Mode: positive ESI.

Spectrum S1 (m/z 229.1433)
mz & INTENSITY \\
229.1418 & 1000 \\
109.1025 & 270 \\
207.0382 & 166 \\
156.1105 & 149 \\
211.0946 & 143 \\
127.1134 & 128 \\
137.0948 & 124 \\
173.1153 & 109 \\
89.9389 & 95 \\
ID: Ion formula probably C12H21O4+. The call may need more than this one scan. RT = 3.2 min.
Annotated peaks: 229.1418: C12H21O4+ (precursor) | 173.1153: C9H17O3+ (loss of C3H4O) | 137.0948: C9H13O+ (loss of C3H8O3) | 127.1134: C8H15O+ (loss of C4H6O3) | 109.1025: C8H13+ (loss of C4H8O4)

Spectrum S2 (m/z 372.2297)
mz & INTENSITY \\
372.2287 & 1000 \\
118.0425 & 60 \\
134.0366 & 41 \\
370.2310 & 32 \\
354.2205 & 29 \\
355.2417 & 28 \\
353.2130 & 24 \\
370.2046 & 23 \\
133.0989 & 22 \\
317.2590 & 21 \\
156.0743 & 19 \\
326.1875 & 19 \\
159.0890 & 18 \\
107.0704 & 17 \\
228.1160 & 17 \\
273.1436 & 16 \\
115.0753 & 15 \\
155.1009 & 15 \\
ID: Mass differences fit H2O to 354.2205, C2H6O to 326.1875. RT = 3.2 min

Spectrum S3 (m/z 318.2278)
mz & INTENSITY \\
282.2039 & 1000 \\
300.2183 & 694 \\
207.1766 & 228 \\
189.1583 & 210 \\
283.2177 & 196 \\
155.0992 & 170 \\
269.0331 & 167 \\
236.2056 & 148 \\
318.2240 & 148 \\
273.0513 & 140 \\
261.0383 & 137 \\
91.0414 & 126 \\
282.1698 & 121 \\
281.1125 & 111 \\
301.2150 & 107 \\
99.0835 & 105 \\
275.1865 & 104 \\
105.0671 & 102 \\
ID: Ion formula probably C16H32NO5+. RT = 3.3 min

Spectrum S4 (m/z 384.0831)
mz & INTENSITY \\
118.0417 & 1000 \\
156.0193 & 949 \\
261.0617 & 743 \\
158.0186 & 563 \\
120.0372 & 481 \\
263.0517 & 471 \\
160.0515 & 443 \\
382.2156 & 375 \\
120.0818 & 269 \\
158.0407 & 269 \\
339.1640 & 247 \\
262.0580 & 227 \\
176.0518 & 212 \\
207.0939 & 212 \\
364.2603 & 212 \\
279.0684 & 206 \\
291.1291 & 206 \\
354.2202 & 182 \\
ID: Tentative formulas, best first: C16H19FN3O3S2+ (83% of fragment height). If right, neutral C16H18FN3O3S2, [M+H]+. If C16H19FN3O3S2+: peaks explained: 279.0684 C15H16FS2+, 262.0580 C10H16NO3S2+, 261.0617 C11H17O3S2+, 158.0186 C5H5FN3S+. RT = 3.3 min

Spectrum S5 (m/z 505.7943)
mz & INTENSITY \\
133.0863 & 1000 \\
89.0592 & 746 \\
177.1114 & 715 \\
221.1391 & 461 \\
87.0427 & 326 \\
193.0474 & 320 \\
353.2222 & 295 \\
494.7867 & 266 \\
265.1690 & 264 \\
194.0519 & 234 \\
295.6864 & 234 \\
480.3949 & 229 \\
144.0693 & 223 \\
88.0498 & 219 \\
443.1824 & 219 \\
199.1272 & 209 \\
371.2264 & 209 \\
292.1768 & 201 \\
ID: Low-mass fragments fit 89.0592 C4H9O2+, 87.0427 C4H7O2+. RT = 3.4 min

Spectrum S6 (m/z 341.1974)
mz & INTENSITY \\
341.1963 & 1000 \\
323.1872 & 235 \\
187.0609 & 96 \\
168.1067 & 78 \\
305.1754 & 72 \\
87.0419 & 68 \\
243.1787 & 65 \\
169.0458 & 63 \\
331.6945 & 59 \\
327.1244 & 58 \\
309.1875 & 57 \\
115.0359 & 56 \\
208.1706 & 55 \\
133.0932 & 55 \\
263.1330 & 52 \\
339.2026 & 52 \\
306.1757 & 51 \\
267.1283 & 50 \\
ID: Mass differences fit H2O to 323.1872, 2 H2O to 305.1754. RT = 3.5 min

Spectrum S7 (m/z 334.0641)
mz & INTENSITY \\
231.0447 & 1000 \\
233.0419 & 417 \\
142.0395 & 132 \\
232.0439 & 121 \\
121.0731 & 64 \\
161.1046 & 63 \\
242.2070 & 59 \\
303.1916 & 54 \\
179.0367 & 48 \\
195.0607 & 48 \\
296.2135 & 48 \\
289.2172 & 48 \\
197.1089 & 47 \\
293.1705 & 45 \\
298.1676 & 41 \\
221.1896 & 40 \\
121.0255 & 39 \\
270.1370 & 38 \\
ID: Tentative formulas, best first: C12H13N3NaO7+ (59% of fragment height). RT = 3.5 min

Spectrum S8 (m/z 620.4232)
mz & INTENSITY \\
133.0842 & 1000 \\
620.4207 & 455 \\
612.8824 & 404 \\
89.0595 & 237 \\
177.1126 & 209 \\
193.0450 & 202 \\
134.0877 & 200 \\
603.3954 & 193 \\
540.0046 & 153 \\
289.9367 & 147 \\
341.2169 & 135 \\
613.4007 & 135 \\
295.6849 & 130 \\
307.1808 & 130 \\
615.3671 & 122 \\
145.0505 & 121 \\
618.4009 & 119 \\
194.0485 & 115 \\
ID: Mass differences fit NH3 to 603.3954. Low-mass fragments fit 89.0595 C4H9O2+. RT = 3.6 min

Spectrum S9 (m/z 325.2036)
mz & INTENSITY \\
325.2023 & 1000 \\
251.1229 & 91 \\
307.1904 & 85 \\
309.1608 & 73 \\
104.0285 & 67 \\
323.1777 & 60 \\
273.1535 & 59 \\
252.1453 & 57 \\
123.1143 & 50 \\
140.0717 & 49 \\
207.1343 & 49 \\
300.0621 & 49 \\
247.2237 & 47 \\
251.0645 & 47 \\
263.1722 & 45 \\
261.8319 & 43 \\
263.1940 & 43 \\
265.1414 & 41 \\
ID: Mass differences fit H2O to 307.1904. RT = 3.6 min

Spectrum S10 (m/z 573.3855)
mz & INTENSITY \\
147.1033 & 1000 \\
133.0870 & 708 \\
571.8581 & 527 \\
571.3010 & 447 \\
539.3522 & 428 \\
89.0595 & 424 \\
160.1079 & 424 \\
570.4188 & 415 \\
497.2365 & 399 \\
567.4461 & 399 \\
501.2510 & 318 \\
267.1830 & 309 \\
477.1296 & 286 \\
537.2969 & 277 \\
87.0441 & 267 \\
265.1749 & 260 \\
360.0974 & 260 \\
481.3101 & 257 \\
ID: Low-mass fragments fit 89.0595 C4H9O2+, 87.0441 C4H7O2+. RT = 3.7 min

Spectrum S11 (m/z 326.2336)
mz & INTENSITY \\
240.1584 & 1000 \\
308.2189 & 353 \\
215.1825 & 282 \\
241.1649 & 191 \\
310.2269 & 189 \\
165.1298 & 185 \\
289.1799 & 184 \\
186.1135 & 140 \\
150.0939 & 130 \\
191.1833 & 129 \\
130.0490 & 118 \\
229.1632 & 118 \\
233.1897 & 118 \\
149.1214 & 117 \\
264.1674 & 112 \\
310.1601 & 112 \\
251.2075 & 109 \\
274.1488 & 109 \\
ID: Tentative formulas, best first: C18H32NO4+ (45% of fragment height). RT = 3.8 min

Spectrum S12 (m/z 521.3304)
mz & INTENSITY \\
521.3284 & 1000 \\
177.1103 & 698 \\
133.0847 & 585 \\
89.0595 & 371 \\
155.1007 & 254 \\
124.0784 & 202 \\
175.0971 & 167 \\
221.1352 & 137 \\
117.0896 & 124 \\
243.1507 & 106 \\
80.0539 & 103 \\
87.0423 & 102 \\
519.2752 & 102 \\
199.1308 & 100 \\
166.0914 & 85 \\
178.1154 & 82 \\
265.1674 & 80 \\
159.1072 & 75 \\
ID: Low-mass fragments fit 89.0595 C4H9O2+, 87.0423 C4H7O2+. RT = 3.8 min

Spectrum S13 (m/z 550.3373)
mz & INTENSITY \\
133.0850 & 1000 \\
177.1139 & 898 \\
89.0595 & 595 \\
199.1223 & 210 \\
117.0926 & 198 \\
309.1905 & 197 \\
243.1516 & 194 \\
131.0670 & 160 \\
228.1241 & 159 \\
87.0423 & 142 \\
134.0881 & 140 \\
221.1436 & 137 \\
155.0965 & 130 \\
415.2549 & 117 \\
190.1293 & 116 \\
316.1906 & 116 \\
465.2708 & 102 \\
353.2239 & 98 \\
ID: Low-mass fragments fit 117.0926 C6H13O2+, 89.0595 C4H9O2+, 87.0423 C4H7O2+. RT = 3.9 min

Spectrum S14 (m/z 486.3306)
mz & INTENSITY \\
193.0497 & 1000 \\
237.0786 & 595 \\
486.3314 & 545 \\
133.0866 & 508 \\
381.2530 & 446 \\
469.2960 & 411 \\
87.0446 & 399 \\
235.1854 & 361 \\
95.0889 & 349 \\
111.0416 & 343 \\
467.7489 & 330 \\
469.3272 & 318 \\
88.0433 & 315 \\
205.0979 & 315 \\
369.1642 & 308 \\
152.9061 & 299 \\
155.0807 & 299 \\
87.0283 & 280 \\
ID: Low-mass fragments fit 87.0446 C4H7O2+. RT = 3.9 min

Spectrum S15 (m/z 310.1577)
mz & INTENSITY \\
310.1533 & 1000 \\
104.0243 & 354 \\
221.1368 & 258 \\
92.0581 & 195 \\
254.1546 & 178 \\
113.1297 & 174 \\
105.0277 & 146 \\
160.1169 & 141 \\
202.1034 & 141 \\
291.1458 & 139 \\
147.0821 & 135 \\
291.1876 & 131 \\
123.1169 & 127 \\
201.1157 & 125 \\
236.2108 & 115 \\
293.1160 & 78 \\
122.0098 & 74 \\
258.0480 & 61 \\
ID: Tentative formulas, best first: C15H24N3O2S+ (67% of fragment height). RT = 4.0 min

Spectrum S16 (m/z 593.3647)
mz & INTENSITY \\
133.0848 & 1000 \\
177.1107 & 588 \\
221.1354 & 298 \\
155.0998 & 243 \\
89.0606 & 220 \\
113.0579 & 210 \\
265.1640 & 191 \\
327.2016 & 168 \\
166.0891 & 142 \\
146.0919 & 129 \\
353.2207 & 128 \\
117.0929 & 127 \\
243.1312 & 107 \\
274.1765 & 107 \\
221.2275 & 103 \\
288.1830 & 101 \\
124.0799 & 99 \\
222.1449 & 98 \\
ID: [M+H]+ of C26H54O14; best candidate, uncertain: HO-PEG13-OH, OCCOCCOCCOCCOCCOCCOCCOCCOCCOCCOCCOCCOCCO. The selected precursor is its M+2 isotope peak. RT = 4.1 min

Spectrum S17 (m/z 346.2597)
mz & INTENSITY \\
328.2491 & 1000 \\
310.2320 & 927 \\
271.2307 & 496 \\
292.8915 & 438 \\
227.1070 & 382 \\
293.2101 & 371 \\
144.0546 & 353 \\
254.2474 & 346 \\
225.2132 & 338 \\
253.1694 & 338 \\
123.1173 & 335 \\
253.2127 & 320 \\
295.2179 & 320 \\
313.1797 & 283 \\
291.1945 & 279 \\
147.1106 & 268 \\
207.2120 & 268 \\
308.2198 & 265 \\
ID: Ion formula probably C18H36NO5+. This scan alone may not settle the call. RT = 4.4 min

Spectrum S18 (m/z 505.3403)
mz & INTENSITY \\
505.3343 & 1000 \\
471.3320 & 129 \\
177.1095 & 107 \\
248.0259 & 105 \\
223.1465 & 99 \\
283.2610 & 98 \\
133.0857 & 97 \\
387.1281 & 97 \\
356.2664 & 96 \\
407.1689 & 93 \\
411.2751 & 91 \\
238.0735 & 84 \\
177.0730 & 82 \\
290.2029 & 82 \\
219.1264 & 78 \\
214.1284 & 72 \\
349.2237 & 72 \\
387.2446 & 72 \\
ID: Ion formula probably C24H50NaO9+. This ion alone may not settle the call. RT = 4.4 min

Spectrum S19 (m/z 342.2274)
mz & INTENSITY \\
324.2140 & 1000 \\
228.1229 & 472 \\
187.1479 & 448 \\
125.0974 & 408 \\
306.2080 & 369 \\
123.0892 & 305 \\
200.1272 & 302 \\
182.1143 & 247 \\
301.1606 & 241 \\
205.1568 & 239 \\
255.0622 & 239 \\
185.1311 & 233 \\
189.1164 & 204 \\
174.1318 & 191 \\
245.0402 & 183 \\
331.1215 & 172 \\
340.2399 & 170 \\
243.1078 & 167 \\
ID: Ion formula probably C18H32NO5+. RT = 4.5 min.
Annotated peaks: 324.2140: C18H30NO4+ (loss of H2O) | 306.2080: C18H28NO3+ (loss of 2 H2O) | 228.1229: C11H18NO4+ (loss of C7H14O) | 205.1568: C14H21O+ (loss of C4H11NO4) | 200.1272: C10H18NO3+ (loss of C8H14O2) | 187.1479: C14H19+ (loss of C4H13NO5) | 185.1311: C14H17+ (loss of C4H15NO5) | 125.0974: C8H13O+

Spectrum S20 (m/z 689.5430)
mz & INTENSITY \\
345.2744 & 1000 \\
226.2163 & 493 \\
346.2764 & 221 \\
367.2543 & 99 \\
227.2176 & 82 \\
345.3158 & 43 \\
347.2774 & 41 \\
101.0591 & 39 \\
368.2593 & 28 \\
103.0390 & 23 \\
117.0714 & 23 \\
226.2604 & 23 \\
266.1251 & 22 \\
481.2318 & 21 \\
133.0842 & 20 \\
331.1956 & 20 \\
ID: Ion formula probably C36H73N4O8+. Class: Carboxylic acids and derivatives. RT = 4.5 min.
Annotated peaks: 345.3158: C24H41O+ | 226.2163: C14H28NO+

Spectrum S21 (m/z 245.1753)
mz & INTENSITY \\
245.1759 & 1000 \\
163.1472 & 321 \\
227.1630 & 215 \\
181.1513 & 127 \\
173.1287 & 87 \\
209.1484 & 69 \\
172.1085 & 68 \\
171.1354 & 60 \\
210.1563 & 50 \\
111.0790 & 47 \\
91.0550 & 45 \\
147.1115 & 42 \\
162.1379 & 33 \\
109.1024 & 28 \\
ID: Ion formula probably C13H25O4+. RT = 4.6 min.
Chance of each structure for C13H24O4 [M+H]+: Brassylic acid, O=C(O)CCCCCCCCCCCC(=O)O, p=0.34 | none of these, p=0.66
Annotated peaks: 245.1759: C13H25O4+ (precursor) | 227.1630: C13H23O3+ (loss of H2O) | 163.1472: C12H19+ (loss of CH6O4) | 111.0790: C7H11O+ (loss of C6H14O3) | 109.1024: C8H13+ (loss of C5H12O4) | 91.0550: C7H7+ (loss of C6H18O4)

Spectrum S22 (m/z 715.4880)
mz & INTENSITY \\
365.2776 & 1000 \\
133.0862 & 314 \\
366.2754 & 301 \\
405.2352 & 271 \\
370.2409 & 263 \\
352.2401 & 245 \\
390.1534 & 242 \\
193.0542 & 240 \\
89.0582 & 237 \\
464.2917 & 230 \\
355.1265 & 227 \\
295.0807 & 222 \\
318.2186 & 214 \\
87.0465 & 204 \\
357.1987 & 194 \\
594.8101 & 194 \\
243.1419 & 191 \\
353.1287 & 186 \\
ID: Low-mass fragments fit 89.0582 C4H9O2+. RT = 4.6 min

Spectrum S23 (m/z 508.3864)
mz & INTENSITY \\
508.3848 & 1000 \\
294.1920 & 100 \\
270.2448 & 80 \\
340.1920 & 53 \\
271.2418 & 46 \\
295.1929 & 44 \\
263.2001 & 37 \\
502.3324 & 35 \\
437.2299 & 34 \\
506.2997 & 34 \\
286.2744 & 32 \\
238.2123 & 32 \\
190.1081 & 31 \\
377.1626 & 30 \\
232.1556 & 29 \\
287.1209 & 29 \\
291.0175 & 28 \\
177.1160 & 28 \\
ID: Unassigned. RT = 4.7 min

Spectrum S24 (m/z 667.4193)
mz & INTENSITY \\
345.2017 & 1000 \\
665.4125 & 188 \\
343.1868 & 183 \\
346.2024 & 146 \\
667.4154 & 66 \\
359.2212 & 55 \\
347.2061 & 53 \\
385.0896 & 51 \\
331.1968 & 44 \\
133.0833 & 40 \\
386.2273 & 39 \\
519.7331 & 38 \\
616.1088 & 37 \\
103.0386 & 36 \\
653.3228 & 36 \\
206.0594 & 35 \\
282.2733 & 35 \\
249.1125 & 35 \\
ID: Ion formula C38H60NaO8+; adduct and structure open. This scan alone may not settle the call. RT = 4.8 min.
Annotated peaks: 667.4154: C38H60NaO8+ (precursor) | 385.0896: C18H18NaO8+

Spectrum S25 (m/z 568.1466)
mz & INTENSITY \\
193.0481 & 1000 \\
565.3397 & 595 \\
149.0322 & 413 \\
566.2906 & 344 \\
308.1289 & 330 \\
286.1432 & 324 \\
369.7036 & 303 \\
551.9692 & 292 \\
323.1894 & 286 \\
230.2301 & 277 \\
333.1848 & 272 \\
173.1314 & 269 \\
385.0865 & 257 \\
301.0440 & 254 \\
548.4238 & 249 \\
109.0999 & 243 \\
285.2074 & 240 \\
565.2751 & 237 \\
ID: Ion formula probably C28H26NO12+. This ion alone may not settle the call. RT = 5.0 min

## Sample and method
Sample origin: Homo sapiens
Mass spectrometer: maXis
Preparation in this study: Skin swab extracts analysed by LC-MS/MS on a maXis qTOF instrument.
Run details: material: skin swab extract
Data set: skin swabs
Tags: skin swabs, lesions
